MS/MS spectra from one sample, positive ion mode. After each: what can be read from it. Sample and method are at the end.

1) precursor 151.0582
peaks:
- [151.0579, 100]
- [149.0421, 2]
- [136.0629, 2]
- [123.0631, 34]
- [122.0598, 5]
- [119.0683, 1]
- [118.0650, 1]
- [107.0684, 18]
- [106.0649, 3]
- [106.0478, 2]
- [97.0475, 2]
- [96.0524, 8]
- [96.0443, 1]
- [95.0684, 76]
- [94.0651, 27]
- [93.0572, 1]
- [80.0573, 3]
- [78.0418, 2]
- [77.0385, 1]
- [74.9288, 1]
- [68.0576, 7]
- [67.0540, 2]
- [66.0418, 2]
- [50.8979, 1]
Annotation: Ion formula C8H8NO2+; adduct and structure open. What was isolated is the M+1 isotope of that ion. RT 0.7 min.

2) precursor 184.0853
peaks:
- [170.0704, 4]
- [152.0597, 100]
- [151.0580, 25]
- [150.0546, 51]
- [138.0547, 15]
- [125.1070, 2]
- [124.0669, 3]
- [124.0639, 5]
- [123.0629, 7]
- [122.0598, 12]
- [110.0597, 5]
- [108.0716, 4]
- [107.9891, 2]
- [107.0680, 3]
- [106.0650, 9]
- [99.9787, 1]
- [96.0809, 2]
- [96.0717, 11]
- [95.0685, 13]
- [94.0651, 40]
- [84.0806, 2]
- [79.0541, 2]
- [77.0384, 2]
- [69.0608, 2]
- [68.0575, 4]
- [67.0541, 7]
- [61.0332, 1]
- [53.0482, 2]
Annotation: Losses from the precursor: CH4O to 152.0597. By mass alone: 138.0547 C7H8NO2+, 122.0598 C7H8NO+, 106.0650 C7H8N+, 94.0651 C6H8N+, 67.0541 C5H7+. RT 0.7 min.

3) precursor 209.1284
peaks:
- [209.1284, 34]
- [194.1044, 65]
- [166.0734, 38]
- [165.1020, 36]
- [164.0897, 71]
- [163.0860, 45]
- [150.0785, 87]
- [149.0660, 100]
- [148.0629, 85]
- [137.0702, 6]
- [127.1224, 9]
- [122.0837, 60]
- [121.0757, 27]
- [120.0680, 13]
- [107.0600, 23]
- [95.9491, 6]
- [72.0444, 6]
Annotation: Ion formula probably C11H17N2O2+. Confidence 0.69. RT 0.6 min.
Assigned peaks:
- m/z 209.1284 C11H17N2O2+ (precursor)
- m/z 194.1044 C10H14N2O2+•
- m/z 166.0734 C8H10N2O2+•
- m/z 165.1020 C9H13N2O+ loss of C2H4O
- m/z 163.0860 C9H11N2O+ loss of C2H6O
- m/z 150.0785 C8H10N2O+•
- m/z 148.0629 C8H8N2O+•
- m/z 137.0702 C7H9N2O+ loss of C4H8O
- m/z 127.1224 C7H15N2+ loss of C4H2O2
- m/z 122.0837 C7H10N2+•
- m/z 121.0757 C7H9N2+ loss of C4H8O2
- m/z 120.0680 C7H8N2+•
- m/z 107.0600 C6H7N2+
- m/z 72.0444 C3H6NO+

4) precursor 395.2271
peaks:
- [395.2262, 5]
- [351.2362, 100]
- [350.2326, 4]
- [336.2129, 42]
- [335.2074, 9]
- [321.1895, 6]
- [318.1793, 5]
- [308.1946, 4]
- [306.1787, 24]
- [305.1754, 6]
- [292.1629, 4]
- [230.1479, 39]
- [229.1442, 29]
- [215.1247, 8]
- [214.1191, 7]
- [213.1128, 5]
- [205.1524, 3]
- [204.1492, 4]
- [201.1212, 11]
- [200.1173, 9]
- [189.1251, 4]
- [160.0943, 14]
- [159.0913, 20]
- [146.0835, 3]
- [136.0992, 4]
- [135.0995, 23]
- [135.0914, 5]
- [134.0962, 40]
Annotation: Ion formula probably C22H28N5O2+. What was isolated is the M+1 isotope of that ion. RT 0.6 min.

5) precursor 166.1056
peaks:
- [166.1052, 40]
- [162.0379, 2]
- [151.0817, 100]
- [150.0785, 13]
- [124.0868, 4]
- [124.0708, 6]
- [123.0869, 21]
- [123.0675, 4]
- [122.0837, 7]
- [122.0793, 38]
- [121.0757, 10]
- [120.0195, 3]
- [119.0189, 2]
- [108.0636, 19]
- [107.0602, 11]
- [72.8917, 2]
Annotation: Ion formula C9H13N2O+; adduct and structure open. What was isolated is the M+1 isotope of that ion. RT 0.6 min.

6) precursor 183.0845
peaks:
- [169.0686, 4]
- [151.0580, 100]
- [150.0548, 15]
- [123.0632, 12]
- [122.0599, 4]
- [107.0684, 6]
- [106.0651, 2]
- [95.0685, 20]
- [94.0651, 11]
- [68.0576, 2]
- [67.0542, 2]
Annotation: Ion formula C9H12NO3+; adduct and structure open. What was isolated is the M+1 isotope of that ion. RT 0.7 min.

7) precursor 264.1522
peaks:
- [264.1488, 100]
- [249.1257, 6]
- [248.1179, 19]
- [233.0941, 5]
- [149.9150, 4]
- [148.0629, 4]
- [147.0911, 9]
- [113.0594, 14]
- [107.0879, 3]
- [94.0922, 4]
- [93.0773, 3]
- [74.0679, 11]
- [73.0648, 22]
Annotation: Ion formula C12H23O6+; adduct and structure open. What was isolated is the M+1 isotope of that ion. RT 0.6 min.

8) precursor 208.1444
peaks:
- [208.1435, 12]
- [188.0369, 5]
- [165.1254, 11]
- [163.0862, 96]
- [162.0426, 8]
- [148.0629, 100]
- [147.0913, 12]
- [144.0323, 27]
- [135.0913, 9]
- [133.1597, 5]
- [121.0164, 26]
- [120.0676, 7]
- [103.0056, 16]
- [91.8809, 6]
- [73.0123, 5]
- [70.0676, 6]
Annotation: Ion formula probably C11H18N3O+. Another ion of the same compound would help confirm this. Confidence 0.68. RT 0.6 min.
Assigned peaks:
- m/z 208.1435 C11H18N3O+ (precursor)
- m/z 165.1254 C9H15N3+•
- m/z 163.0862 C9H11N2O+ loss of C2H7N
- m/z 148.0629 C8H8N2O+•
- m/z 147.0913 C9H11N2+ loss of C2H7NO
- m/z 135.0913 C8H11N2+ loss of C3H7NO

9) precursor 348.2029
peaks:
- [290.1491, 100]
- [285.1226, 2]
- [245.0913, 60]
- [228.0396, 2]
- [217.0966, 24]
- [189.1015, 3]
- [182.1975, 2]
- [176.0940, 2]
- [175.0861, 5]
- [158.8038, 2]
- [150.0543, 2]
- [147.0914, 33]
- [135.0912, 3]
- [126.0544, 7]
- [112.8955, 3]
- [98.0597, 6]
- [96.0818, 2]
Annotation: Candidate ion formulas, none certain: C17H26N5O3+, score 0.56. Top candidate: [M+H]+ of C17H25N5O3. Under C17H26N5O3+: peaks explained: 290.1491 C15H20N3O3+, 245.0913 C13H13N2O3+, 217.0966 C12H13N2O2+, 175.0861 C10H11N2O+, 147.0914 C9H11N2+, 126.0544 C6H8NO2+, 98.0597 C5H8NO+. RT 0.6 min.

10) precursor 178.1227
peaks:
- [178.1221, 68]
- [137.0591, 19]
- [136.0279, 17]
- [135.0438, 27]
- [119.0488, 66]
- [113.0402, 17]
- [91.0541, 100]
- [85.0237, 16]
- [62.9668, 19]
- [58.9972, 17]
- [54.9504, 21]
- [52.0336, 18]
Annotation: Ion formula C11H16NO+; adduct and structure open. RT 0.2 min.

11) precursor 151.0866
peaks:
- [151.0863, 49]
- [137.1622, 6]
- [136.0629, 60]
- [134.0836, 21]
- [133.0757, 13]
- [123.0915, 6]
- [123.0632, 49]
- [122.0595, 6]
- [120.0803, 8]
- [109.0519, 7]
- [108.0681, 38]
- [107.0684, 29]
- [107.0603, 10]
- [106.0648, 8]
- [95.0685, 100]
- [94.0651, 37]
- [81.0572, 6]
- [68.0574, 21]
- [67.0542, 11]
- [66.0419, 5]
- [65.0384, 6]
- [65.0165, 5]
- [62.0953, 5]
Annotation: Ion formula C8H11N2O+; adduct and structure open. RT 0.6 min.

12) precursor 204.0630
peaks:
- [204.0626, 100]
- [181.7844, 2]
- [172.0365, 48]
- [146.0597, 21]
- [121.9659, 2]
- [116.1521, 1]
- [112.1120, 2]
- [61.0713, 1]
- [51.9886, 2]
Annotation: Ion formula probably C9H11NNaO3+. Confidence 0.82. RT 0.7 min.
Assigned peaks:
- m/z 204.0626 C9H11NNaO3+ (precursor)
- m/z 172.0365 C8H7NNaO2+ loss of CH4O
- m/z 146.0597 C9H8NO+ loss of H3NaO2

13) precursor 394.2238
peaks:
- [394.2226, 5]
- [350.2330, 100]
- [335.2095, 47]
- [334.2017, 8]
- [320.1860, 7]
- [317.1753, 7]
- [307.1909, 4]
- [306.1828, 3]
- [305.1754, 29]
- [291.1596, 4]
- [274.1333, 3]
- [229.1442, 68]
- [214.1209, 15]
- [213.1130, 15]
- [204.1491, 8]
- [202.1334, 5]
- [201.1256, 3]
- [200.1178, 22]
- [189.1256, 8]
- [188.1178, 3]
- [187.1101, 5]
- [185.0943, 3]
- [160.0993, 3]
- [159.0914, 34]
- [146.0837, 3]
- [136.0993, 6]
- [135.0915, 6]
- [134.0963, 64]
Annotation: Ion C22H28N5O2+, likely [M+H]+ of C22H27N5O2; structure open. Confidence 0.77. RT 0.6 min.
Assigned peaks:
- m/z 394.2226 C22H28N5O2+ (precursor)
- m/z 350.2330 C21H28N5+ loss of CO2
- m/z 335.2095 C20H25N5+•
- m/z 334.2017 C20H24N5+ loss of C2H4O2
- m/z 320.1860 C19H22N5+ loss of C3H6O2
- m/z 317.1753 C20H21N4+ loss of C2H7NO2
- m/z 305.1754 C19H21N4+ loss of C3H7NO2
- m/z 229.1442 C13H17N4+
- m/z 214.1209 C12H14N4+•
- m/z 213.1130 C12H13N4+
- m/z 204.1491 C12H18N3+
- m/z 202.1334 C12H16N3+
- m/z 200.1178 C12H14N3+
- m/z 159.0914 C10H11N2+
- m/z 135.0915 C8H11N2+
- m/z 134.0963 C9H12N+

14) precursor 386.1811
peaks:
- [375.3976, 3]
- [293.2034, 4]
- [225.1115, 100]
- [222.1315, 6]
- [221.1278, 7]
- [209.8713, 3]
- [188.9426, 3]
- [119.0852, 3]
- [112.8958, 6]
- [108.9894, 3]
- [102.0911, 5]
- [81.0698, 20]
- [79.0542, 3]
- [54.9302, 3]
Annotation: Ion formula probably C18H28NO8+. Confidence 0.53. RT 0.5 min.
Assigned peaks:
- m/z 225.1115 C12H17O4+
- m/z 102.0911 C5H12NO+
- m/z 81.0698 C6H9+

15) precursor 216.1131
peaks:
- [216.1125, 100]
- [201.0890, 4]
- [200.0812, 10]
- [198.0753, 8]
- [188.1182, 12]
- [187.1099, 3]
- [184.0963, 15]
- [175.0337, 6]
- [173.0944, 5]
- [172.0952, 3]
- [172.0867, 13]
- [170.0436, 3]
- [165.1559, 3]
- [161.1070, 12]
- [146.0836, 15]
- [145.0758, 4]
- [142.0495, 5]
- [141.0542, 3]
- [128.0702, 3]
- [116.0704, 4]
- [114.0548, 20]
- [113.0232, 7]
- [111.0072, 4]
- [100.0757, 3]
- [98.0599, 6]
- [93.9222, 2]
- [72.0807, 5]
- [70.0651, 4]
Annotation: Ion formula probably C12H14N3O+. RT 0.6 min.

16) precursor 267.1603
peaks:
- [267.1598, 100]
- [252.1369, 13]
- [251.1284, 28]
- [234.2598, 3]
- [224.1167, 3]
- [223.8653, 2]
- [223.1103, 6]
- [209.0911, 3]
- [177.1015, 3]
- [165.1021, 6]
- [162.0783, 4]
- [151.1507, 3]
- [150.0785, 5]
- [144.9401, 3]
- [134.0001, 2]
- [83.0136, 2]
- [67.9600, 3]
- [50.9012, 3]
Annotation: Ion C16H19N4+, likely [M+H]+ of C16H18N4; structure open. Confidence 0.80. RT 0.6 min.
Structure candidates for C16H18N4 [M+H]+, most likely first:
- 2-N,2-N,8-N,8-N-tetramethylphenazine-2,8-diamine, CN(C)c1ccc2nc3ccc(N(C)C)cc3nc2c1 (17%)
- 2-N,2-N,7-N,7-N-tetramethylphenazine-2,7-diamine, CN(C)c1ccc2nc3cc(N(C)C)ccc3nc2c1 (5%)
- 4-N,4-N,7-N,7-N-tetramethyl-1,10-phenanthroline-4,7-diamine, CN(C)c1ccnc2c1ccc1c(N(C)C)ccnc12 (3%)
- something else (75%)
Assigned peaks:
- m/z 267.1598 C16H19N4+ (precursor)
- m/z 252.1369 C15H16N4+•
- m/z 251.1284 C15H15N4+ loss of CH4
- m/z 223.1103 C14H13N3+•

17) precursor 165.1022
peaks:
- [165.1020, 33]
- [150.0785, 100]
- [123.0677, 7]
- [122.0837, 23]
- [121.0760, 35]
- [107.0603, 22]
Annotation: Ion C9H13N2O+, likely [M+H]+ of C9H12N2O; structure open. Confidence 0.87. RT 0.6 min.
Structure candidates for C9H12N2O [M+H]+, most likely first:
- N-[4-(dimethylamino)phenyl]formamide, CN(C)c1ccc(NC=O)cc1 (24%)
- something else (76%)
Assigned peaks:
- m/z 165.1020 C9H13N2O+ (precursor)
- m/z 150.0785 C8H10N2O+•
- m/z 122.0837 C7H10N2+•
- m/z 121.0760 C7H9N2+ loss of C2H4O
- m/z 107.0603 C6H7N2+ loss of C3H6O

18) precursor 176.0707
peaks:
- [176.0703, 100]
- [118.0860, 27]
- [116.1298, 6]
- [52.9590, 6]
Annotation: Ion formula probably C10H10NO2+. RT 0.1 min.

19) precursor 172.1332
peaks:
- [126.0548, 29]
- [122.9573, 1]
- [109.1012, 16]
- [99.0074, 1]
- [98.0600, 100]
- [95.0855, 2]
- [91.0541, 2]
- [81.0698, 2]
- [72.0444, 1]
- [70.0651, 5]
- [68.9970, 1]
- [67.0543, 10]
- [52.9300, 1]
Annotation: [M+H]+ of C9H17NO2; best candidate, uncertain: gabapentin, NCC1(CC(=O)O)CCCCC1. Class: Carboxylic acids and derivatives. Confidence 0.57. RT 0.6 min.
Structure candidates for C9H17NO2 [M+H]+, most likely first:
- gabapentin, NCC1(CC(=O)O)CCCCC1 (57%)
- something else (43%)
Assigned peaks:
- m/z 109.1012 C8H13+ loss of CH5NO2
- m/z 98.0600 C5H8NO+ loss of C4H10O
- m/z 70.0651 C4H8N+
- m/z 67.0543 C5H7+

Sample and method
Acquired on: Thermo Fusion
Material: metabolite standards
Method: positive ion mode
Run type: standard
Study: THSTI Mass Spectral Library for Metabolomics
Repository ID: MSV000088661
